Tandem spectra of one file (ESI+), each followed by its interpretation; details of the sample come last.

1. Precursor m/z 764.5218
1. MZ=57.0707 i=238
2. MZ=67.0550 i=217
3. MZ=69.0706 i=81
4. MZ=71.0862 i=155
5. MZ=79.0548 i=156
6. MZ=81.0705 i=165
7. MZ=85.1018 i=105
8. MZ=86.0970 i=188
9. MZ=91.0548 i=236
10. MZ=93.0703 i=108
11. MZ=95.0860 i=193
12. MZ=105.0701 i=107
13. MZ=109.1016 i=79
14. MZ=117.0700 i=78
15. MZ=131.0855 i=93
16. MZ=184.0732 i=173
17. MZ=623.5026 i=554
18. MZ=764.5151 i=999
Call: Unknown. RT 12.3 min.

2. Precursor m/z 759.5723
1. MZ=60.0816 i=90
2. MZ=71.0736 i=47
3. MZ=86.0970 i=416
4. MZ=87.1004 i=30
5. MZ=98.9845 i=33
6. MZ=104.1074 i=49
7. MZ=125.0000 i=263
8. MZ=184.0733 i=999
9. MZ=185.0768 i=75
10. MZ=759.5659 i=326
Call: [M+H]+ of PC 34:2, C42H80NO8P. What was isolated is the M+1 isotope of that ion. (p = 0.91). RT 12.4 min.

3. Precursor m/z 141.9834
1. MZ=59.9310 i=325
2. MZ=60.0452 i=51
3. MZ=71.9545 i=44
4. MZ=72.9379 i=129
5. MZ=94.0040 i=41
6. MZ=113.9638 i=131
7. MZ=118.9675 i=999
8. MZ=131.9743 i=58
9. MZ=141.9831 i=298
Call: Reads as inorganic or metal-containing ion. (p = 0.80). RT 12.6 min.

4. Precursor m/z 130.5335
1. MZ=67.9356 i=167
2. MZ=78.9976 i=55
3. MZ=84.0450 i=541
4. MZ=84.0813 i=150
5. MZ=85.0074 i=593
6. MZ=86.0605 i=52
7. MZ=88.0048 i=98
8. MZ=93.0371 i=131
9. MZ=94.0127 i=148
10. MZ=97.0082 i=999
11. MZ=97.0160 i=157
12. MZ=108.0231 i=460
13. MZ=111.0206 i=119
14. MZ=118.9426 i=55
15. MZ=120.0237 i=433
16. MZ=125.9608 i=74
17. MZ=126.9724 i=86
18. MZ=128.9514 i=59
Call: No confident match or formula. RT 12.8 min.

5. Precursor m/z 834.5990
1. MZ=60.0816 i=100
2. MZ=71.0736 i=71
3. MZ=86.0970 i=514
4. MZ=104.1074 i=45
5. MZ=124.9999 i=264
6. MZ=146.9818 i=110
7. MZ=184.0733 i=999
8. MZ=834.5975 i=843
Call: Unknown. RT 12.8 min.

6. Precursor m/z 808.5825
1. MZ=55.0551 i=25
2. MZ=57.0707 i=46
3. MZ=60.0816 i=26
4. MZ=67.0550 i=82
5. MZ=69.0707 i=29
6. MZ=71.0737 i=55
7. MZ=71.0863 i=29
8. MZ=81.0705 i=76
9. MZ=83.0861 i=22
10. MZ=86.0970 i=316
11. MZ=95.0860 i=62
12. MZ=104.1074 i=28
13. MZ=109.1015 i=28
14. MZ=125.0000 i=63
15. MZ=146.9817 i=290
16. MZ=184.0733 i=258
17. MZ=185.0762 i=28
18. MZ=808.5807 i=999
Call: Ion formula probably C44H84NNaO8P+. (p = 0.52). RT 12.8 min.

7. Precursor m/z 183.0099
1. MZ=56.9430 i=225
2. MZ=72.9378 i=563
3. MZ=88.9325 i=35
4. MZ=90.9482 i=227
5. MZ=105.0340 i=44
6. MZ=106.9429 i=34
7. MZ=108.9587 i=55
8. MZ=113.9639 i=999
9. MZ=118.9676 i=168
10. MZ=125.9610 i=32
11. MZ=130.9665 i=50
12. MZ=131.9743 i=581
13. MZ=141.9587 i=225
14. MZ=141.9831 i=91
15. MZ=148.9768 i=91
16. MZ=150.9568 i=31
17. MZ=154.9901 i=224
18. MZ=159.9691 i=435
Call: Reads as inorganic or metal-containing ion. (p = 0.80). RT 12.9 min.

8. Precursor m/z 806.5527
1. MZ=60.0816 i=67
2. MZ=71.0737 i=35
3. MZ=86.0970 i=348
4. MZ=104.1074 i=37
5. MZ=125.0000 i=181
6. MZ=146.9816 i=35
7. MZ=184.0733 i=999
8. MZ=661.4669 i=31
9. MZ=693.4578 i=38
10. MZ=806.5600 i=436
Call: Assigned ions: 184.0733 C5H15NO4P+, 125.0000 C2H6O4P+, 86.0970 C5H12N+. Ion C42H81NO11P+, likely [M+H]+ of C42H80NO11P; structure open. Class: Glycerophospholipids. (p = 0.79). RT 13.0 min.

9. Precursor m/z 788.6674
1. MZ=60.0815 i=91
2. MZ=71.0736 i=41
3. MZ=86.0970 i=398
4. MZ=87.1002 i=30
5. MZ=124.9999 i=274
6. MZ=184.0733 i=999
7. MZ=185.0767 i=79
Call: Unknown. RT 13.1 min.

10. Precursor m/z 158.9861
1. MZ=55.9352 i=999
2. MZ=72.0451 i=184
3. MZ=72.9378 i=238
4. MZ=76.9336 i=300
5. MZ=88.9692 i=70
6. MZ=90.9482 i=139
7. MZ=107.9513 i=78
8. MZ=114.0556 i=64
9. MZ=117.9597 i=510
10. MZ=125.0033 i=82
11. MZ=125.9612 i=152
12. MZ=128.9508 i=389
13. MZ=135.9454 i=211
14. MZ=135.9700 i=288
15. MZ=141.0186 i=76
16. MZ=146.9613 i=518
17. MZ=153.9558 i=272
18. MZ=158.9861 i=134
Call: Reads as inorganic or metal-containing ion. (p = 0.80). RT 13.1 min.

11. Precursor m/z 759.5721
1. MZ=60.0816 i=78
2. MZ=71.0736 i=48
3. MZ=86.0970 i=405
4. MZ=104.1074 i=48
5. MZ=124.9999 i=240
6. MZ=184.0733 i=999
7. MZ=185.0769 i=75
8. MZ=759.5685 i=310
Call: [M+H]+ of PC 34:2, C42H80NO8P. What was isolated is the M+1 isotope of that ion. (p = 0.93). RT 13.2 min.

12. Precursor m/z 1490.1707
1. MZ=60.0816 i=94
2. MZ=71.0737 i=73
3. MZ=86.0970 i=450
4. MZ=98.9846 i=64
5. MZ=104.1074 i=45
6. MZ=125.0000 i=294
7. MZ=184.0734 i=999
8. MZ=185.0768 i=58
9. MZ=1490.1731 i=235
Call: Unknown. RT 13.4 min.

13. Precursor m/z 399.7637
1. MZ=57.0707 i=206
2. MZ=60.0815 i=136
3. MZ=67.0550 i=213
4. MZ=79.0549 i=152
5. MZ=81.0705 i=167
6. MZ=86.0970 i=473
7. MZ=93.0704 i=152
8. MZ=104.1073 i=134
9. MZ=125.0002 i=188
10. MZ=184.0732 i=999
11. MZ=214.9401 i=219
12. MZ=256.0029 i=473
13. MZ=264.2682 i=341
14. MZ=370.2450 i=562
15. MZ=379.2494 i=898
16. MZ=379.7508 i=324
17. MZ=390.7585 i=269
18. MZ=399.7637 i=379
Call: No confident match or formula. RT 13.5 min.

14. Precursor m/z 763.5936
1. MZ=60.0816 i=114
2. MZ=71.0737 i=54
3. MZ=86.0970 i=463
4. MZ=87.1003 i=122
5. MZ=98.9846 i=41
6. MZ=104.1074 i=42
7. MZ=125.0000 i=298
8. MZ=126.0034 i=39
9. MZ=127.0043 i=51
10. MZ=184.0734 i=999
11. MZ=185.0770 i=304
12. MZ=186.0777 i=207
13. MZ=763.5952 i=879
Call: Ion formula probably C41H84N2O8P+. (p = 0.68). RT 13.6 min.

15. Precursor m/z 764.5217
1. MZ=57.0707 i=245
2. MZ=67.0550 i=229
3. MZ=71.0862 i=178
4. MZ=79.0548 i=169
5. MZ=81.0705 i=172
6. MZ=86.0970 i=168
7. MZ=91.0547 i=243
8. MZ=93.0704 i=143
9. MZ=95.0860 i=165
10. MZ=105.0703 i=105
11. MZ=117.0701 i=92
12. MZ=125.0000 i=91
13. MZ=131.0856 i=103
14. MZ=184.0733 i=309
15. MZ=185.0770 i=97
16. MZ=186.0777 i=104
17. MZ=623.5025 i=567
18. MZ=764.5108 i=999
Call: Ion formula C43H75NO8P+; adduct and structure open. Class: Glycerophospholipids. (p = 1.00). RT 13.6 min.

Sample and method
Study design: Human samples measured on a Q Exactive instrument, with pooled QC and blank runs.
This injection: method: Q Exactive; run type: blank
Project: data grenoble-08-06-2020-blabla
